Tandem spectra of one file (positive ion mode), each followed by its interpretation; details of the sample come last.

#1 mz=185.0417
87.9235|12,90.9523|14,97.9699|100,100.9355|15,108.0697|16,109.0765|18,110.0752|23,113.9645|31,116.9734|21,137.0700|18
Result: Unassigned. Observed at 92 s.

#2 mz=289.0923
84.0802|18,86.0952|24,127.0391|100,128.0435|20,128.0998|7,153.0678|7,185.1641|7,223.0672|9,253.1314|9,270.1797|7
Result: Neutral losses: C6H10O5 to 127.0391. By mass alone: 127.0391 C6H7O3+, 84.0802 C5H10N+. Observed at 81 s.

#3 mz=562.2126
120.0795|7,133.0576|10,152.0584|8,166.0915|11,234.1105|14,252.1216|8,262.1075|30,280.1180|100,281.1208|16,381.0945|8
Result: Best ion formula, uncertain: C24H36NO14+. A better scan would help confirm this. Estimated probability 0.72. Observed at 79 s.
Fragment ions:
  280.1180 C14H18NO5+
  262.1075 C14H16NO4+
  252.1216 C13H18NO4+

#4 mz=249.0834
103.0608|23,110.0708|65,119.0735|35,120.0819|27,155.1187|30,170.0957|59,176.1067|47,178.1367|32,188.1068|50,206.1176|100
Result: Best ion formula, uncertain: C10H14N2NaO4+. A better scan would help confirm this. Some main peaks are unassigned, so the spectrum may be mixed. Observed at 85 s.

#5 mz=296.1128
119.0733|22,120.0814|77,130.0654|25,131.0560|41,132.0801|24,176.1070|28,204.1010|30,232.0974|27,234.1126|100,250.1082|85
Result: C14H18NO6+; most likely C14H17NO6 as [M+H]+. No structure assigned. Estimated probability 0.87. Observed at 80 s.
Fragment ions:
  250.1082 C13H16NO4+ loss of CH2O2
  234.1126 C13H16NO3+ loss of CH2O3
  232.0974 C13H14NO3+ loss of CH2O2 + H2O
  204.1010 C12H14NO2+ loss of C2H4O4
  176.1070 C11H14NO+
  132.0801 C9H10N+
  130.0654 C9H8N+
  120.0814 C8H10N+
  119.0733 C8H9N+•
Structure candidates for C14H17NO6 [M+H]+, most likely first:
  2-[[(1R)-1-carboxy-2-phenylethyl]amino]pentanedioic acid, O=C(O)CCC(NC(Cc1ccccc1)C(=O)O)C(=O)O 19%
  none of these 81%

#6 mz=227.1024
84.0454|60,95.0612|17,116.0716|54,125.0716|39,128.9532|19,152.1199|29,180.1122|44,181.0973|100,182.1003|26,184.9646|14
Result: Composition C10H15N2O4+; not identified further. Observed at 85 s.

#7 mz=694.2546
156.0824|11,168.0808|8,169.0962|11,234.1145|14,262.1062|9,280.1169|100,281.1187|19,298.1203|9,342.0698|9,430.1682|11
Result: Best ion formula, uncertain: C29H44NO18+. A better scan would help confirm this. Estimated probability 0.78. Observed at 86 s.
Fragment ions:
  280.1169 C14H18NO5+
  262.1062 C14H16NO4+
  168.0808 C12H10N+

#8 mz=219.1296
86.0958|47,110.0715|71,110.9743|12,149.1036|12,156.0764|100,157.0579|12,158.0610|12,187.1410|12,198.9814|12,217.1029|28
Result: No confident match or formula. Observed at 88 s.

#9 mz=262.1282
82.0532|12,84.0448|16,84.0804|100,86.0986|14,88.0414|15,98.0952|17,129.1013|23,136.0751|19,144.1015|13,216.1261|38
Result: C11H20NO6+; most likely C11H19NO6 as [M+H]+. No structure assigned. Class: Carboxylic acids and derivatives. Estimated probability 0.77. Observed at 89 s.
Fragment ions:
  144.1015 C7H14NO2+
  136.0751 C8H10NO+
  84.0804 C5H10N+
  84.0448 C4H6NO+
Structure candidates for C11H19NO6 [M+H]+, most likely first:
  2-[bis(2-carboxyethyl)amino]pentanoic acid, CCCC(C(=O)O)N(CCC(=O)O)CCC(=O)O 9%
  2-[2-carboxyethyl-(2-methoxyacetyl)amino]pentanoic acid, CCCC(C(=O)O)N(CCC(=O)O)C(=O)COC 3%
  none of these 88%

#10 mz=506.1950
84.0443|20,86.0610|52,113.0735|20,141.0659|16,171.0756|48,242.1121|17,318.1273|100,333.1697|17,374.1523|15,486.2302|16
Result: Neutral losses: C5H8O4 to 374.1523. By mass alone: 171.0756 C7H11N2O3+, 141.0659 C6H9N2O2+, 86.0610 C4H8NO+, 84.0443 C4H6NO+. Observed at 90 s.

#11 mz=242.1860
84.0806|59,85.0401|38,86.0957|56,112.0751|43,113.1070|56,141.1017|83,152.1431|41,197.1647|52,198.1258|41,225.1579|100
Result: C12H24N3O2+; most likely C12H23N3O2 as [M+H]+. No structure assigned. Estimated probability 0.83. Observed at 82 s.
Fragment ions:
  197.1647 C11H21N2O+ loss of CH3NO
  152.1431 C10H18N+ loss of C2H6N2O2
  141.1017 C7H13N2O+
  113.1070 C6H13N2+
  112.0751 C6H10NO+
  86.0957 C5H12N+
  85.0401 C3H5N2O+
  84.0806 C5H10N+
Structure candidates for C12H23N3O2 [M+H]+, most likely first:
  3-(4-aminobutyl)-6-(2-methylpropyl)piperazine-2,5-dione, CC(C)CC1NC(=O)C(CCCCN)NC1=O 27%
  3-(4-aminobutyl)-6-[(2S)-butan-2-yl]piperazine-2,5-dione, CCC(C)C1NC(=O)C(CCCCN)NC1=O (in silico) 8%
  none of these 65%

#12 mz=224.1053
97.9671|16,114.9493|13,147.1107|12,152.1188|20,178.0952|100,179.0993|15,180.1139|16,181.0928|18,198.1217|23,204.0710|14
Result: Not annotated. Observed at 91 s.

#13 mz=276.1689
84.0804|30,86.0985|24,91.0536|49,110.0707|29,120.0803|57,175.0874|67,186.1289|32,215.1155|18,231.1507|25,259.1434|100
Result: Best ion formula, uncertain: C15H22N3O2+. A better scan would help confirm this. Estimated probability 0.87. Observed at 88 s.
Fragment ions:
  259.1434 C15H19N2O2+ loss of NH3
  175.0874 C10H11N2O+
  120.0803 C8H10N+
  110.0707 C5H8N3+
  91.0536 C7H7+
  84.0804 C5H10N+
Structure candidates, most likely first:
  3-(4-aminobutyl)-6-benzylpiperazine-2,5-dione, NCCCCC1NC(=O)C(Cc2ccccc2)NC1=O as [M+H]+ 18%
  Lysylphenylalanine, NCCCCC(N)C(=O)NC(Cc1ccccc1)C(=O)O as [M+H-H2O]+ 4%
  none of these 78%

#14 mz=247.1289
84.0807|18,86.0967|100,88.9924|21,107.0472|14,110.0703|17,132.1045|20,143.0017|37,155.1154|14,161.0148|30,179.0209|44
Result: Best ion formula, uncertain: C10H19N2O5+. Some main peaks are unassigned, so the spectrum may be mixed. Observed at 95 s.

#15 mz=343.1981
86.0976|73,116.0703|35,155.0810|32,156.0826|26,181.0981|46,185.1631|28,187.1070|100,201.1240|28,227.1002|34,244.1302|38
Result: Best ion formula, uncertain: C15H27N4O5+. A better scan would help confirm this. Estimated probability 0.76. Observed at 81 s.
Fragment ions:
  201.1240 C9H17N2O3+
  187.1070 C8H15N2O3+
  181.0981 C9H13N2O2+
  155.0810 C7H11N2O2+
  116.0703 C5H10NO2+
Structure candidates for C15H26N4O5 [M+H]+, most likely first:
  Leu-Asn-Pro, CC(C)CC(N)C(=O)NC(CC(N)=O)C(=O)N1CCCC1C(=O)O 10%
  Ile-Asn-Pro, CCC(C)C(N)C(=O)NC(CC(N)=O)C(=O)N1CCCC1C(=O)O 3%
  none of these 87%

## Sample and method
Organism or sample type: Cutibacterium acnes
Mass spectrometer: maXis
Sample metadata: extract: methanol; material: bacterial culture; strain: Propionibacterium acnes HL036PA3; time: 72 h anaerobic incubation; medium: fecal culture medium with bile salts; method: polar C18 reverse phase, positive ESI, maXis Q-ToF
Data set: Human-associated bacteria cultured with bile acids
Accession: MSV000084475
